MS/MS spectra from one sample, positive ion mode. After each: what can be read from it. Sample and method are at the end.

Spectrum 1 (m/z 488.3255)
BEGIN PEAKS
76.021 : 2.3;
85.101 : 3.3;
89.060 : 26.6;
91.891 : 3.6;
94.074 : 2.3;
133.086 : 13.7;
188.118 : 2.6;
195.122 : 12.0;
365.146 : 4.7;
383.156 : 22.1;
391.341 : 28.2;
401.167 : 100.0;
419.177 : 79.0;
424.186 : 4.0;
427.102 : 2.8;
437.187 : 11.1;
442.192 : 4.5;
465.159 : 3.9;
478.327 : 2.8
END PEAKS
Ion formula C22H50NO8S+; adduct and structure open. A better scan would help confirm this. Much of the strong signal is not assigned to this ion. RT = 783 s

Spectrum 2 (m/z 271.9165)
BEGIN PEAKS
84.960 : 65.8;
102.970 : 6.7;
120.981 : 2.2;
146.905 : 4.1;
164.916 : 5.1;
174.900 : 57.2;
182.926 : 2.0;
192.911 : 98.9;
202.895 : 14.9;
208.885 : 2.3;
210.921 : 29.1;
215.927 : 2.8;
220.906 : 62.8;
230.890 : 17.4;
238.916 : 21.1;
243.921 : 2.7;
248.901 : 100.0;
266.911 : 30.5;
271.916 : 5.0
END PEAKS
Likely inorganic or metal-containing ion. Estimated probability 0.80. RT = 783 s

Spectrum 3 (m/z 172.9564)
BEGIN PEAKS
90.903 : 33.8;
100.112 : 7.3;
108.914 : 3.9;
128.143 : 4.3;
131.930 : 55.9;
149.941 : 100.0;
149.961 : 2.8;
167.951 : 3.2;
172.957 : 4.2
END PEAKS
Likely inorganic or metal-containing ion. Estimated probability 0.80. RT = 785 s

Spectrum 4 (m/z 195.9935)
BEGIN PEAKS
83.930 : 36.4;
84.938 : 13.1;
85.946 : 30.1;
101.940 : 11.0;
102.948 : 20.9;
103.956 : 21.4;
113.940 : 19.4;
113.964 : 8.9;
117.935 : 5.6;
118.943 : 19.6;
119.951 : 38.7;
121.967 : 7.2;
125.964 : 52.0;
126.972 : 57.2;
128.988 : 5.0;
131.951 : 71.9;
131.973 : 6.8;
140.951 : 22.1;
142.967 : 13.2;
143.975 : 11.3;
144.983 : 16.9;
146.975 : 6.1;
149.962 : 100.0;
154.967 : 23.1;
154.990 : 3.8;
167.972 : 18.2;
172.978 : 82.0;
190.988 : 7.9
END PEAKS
Likely inorganic or metal-containing ion. Estimated probability 0.80. RT = 785 s

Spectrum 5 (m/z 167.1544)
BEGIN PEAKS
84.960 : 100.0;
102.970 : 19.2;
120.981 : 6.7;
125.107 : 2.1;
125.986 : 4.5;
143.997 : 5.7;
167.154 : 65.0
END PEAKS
Ion formula probably C10H19N2+. The call may need more than this one scan. Much of the strong signal is not assigned to this ion. RT = 789 s

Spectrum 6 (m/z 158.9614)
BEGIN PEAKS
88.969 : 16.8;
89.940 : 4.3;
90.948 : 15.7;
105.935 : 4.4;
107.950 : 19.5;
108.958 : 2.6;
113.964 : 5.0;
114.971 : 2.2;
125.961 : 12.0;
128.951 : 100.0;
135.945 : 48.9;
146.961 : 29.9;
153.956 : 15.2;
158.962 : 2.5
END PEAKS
Likely inorganic or metal-containing ion. Estimated probability 0.80. RT = 804 s

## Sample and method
Source given for the study: Ocean Environmental Samples
Mass spectrometer: Q Exactive
Method: Q Exactive LC-MS
Data set: 220420 PlumesBlooms EnvMetabOrbi
Repository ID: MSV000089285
